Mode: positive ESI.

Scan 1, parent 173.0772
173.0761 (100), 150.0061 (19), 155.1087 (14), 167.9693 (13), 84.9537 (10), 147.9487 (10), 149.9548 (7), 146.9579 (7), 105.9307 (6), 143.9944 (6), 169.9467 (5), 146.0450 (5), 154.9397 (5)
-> Ion formula probably C6H14NaO4+. This ion alone may not settle the call. RT 0.5 min.

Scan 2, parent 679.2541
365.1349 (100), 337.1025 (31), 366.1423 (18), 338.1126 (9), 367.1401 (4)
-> Candidate ion formulas, none certain: C40H39O10+ (56% of fragment height). RT 0.7 min.

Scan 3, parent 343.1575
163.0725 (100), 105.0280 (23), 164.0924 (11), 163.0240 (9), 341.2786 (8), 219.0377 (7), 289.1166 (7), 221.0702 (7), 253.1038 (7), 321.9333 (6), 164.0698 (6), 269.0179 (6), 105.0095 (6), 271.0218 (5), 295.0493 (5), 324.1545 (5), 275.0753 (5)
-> Ion formula probably C20H23O5+. This scan alone may not settle the call. Much of the strong signal is not assigned to this ion. RT 0.8 min.

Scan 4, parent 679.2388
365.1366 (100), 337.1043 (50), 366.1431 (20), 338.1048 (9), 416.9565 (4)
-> Ion formula probably C35H35N8O5S+. This scan alone may not settle the call. Confidence 0.68. RT 1.2 min.
Ranked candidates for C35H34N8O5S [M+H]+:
[C-]#[N+]C(=Cc1cc2c(s1)-c1ccc(N(C)CCOC(=O)NCc3ccc(COc4nc(N)nc5nc[nH]c45)cc3)cc1C2(C)C)C(=O)OC (0.19)
COC(=O)C(C#N)=Cc1cc2c(s1)-c1ccc(N(C)CCOC(=O)NCc3ccc(COc4nc(N)nc5nc[nH]c45)cc3)cc1C2(C)C (0.08)
not listed (0.73)

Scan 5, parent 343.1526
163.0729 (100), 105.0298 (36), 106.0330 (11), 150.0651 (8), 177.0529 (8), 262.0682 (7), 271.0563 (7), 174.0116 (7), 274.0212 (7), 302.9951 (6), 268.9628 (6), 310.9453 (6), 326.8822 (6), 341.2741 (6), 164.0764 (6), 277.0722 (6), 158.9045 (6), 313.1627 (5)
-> [M+H]+ of C20H22O5; best candidate, uncertain: Di(propylene glycol) dibenzoate, CC(COCC(C)OC(=O)c1ccccc1)OC(=O)c1ccccc1. Class: Benzene and substituted derivatives. Confidence 0.51. RT 1.9 min.
Ranked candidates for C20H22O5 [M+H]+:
Di(propylene glycol) dibenzoate, CC(COCC(C)OC(=O)c1ccccc1)OC(=O)c1ccccc1 (0.51)
2-(2-benzoyloxypropoxy)propyl benzoate, CC(COC(=O)c1ccccc1)OCC(C)OC(=O)c1ccccc1 (0.08)
3-(3-benzoyloxypropoxy)propyl benzoate, O=C(OCCCOCCCOC(=O)c1ccccc1)c1ccccc1 (0.08)
not listed (0.33)

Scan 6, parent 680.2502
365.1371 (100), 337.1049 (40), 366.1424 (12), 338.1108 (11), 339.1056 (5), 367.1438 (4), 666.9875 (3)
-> Candidate ion formulas, none certain: C39H38NO10+ (65% of fragment height). RT 2.1 min.

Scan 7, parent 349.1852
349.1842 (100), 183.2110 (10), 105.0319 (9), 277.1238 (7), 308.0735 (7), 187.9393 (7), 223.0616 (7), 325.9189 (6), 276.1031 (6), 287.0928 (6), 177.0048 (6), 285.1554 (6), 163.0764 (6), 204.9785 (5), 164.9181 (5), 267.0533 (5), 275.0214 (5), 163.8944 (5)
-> Ion formula probably C14H30NaO8+. This ion alone may not settle the call. RT 2.3 min.

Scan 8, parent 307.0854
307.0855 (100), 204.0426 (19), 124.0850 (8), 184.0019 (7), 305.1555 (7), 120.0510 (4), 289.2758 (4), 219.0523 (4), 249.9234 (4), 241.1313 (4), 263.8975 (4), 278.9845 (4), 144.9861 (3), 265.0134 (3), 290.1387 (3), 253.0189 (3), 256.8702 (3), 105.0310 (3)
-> Likely formula C13H14N4O3S ([M+H]+, ion C13H15N4O3S+). This scan alone may not settle the call. Confidence 0.79. RT 2.4 min.
Ranked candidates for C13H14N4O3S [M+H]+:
C=Nc1ccc(S(=O)(=O)Nc2nc(C)cc(C)n2)cc1O (in silico) (0.08)
CC(=O)Nc1ccc(S(=O)(=O)Nc2nccc(C)n2)cc1 (0.04)
Cc1cc(C)nc(NS(=O)(=O)c2ccc(NC=O)cc2)n1 (0.04)
formylsulfamethin, Cc1cc(NS(=O)(=O)c2ccc(NC=O)cc2)nc(C)n1 (0.03)
C=Nc1ccc(S(=O)(=O)Nc2nc(C)cc(C)n2)c(O)c1 (in silico) (0.03)
not listed (0.78)

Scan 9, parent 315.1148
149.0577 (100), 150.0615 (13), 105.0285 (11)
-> Candidate ion formulas, none certain: C11H20N2NaO7+ (77% of fragment height). RT 2.4 min.

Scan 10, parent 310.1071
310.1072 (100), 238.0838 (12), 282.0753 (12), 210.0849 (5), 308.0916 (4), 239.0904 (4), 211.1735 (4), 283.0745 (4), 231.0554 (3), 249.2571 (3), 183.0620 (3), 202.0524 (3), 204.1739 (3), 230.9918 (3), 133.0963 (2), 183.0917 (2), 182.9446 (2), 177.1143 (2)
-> Losses from the precursor: C2H4 to 282.0753. Ion formula probably C18H16NO4+. This scan alone may not settle the call. RT 2.4 min.

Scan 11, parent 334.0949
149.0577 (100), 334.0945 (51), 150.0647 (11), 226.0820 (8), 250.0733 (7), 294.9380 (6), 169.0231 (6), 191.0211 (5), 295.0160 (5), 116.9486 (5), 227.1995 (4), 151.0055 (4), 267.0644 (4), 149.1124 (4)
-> Ion formula probably C16H16NO7+. This scan alone may not settle the call. Confidence 0.75. RT 2.5 min.

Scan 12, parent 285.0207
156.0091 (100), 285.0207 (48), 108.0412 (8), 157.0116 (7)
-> Likely Sulfachloropyridazine, Nc1ccc(S(=O)(=O)Nc2ccc(Cl)nn2)cc1 (C10H9ClN4O2S, [M+H]+). Class: Benzene and substituted derivatives. Confidence 0.90. RT 2.6 min.
Ranked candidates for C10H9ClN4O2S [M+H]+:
Sulfachloropyridazine, Nc1ccc(S(=O)(=O)Nc2ccc(Cl)nn2)cc1 (0.90)
Sulfaclozine, Nc1ccc(S(=O)(=O)Nc2cncc(Cl)n2)cc1 (0.04)
not listed (0.06)

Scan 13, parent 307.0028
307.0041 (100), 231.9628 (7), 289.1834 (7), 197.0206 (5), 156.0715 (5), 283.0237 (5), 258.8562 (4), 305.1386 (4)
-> The ion is C10H9ClN4NaO2S+. This ion alone may not settle the call. RT 2.6 min.

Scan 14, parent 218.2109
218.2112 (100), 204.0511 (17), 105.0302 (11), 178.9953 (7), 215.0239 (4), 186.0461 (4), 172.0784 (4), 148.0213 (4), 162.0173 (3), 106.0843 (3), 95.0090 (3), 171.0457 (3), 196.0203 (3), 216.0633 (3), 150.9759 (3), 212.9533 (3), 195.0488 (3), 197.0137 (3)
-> Ion formula probably C12H28NO2+. This scan alone may not settle the call. RT 2.9 min.

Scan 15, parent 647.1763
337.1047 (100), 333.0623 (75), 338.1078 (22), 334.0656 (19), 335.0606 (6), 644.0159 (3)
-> Candidate ion formulas, none certain: C34H31O13+ (90% of fragment height). RT 3.0 min.

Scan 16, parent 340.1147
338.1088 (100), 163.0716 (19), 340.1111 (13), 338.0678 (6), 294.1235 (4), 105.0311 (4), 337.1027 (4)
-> Ion formula probably C17H19NNaO5+. This ion alone may not settle the call. Much of the strong signal is not assigned to this ion. RT 3.3 min.

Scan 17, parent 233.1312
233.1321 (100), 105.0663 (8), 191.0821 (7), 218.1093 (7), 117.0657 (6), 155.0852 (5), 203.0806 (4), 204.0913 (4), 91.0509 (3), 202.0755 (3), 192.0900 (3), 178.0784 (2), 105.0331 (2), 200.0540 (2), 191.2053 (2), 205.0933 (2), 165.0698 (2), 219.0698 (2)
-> Losses from the precursor: C3H6 to 191.0821, C5H8 to 165.0698, C6H6 to 155.0852. The ion is C18H17+. This scan alone may not settle the call. RT 3.4 min.

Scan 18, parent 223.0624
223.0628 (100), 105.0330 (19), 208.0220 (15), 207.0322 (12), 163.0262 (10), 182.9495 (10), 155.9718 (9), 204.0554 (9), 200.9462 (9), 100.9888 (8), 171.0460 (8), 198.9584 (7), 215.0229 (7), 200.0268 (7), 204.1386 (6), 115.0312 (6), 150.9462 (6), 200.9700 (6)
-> Likely siloxane background ion. This scan alone may not settle the call. Confidence 0.93. RT 3.6 min.

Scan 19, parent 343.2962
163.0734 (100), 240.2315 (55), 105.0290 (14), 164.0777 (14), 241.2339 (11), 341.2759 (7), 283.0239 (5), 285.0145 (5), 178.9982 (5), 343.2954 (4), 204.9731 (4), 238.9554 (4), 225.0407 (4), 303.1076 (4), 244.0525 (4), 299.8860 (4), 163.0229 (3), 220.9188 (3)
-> The ion is C19H39N2O3+. Class: Carboxylic acids and derivatives. This scan alone may not settle the call. Confidence 0.94. RT 3.6 min.

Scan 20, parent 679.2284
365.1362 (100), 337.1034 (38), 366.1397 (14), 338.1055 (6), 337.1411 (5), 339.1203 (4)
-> Candidate ion formulas, none certain: C26H39N4O17+ (87% of fragment height). RT 3.7 min.

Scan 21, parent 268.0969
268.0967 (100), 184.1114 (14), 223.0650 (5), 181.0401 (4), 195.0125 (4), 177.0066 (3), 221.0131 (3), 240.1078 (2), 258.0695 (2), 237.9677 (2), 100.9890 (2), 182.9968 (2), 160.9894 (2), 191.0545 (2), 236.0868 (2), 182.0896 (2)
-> Ion formula probably C16H14NO3+. This scan alone may not settle the call. RT 3.7 min.

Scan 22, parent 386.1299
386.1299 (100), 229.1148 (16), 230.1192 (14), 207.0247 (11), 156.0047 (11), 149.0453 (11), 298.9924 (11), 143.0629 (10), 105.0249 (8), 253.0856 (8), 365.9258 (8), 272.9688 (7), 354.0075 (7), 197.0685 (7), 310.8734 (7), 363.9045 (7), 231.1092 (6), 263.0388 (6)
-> Ion formula probably C20H18F2N3O3+. RT 3.8 min.

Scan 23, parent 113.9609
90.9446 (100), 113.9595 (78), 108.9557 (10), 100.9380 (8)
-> Likely inorganic or metal-containing ion. Confidence 0.80. RT 4.3 min.

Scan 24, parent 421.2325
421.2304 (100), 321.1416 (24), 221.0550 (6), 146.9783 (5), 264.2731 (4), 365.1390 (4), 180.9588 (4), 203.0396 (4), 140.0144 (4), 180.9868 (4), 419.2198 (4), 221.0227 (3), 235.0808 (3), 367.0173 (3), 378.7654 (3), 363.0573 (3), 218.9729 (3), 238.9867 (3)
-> [M+Na]+ of C18H39O7P; probably Tri(butoxyethyl)phosphate, CCCCOCCOP(=O)(OCCOCCCC)OCCOCCCC or a near isomer. RT 4.6 min.

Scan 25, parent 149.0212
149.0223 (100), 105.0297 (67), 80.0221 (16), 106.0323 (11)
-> Ion formula probably C6H6NaO3+. Confidence 0.51. RT 4.7 min.

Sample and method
Source: Homo sapiens
Instrument: maXis
Run type: standard
Data set: DrugMetabolism
Tags: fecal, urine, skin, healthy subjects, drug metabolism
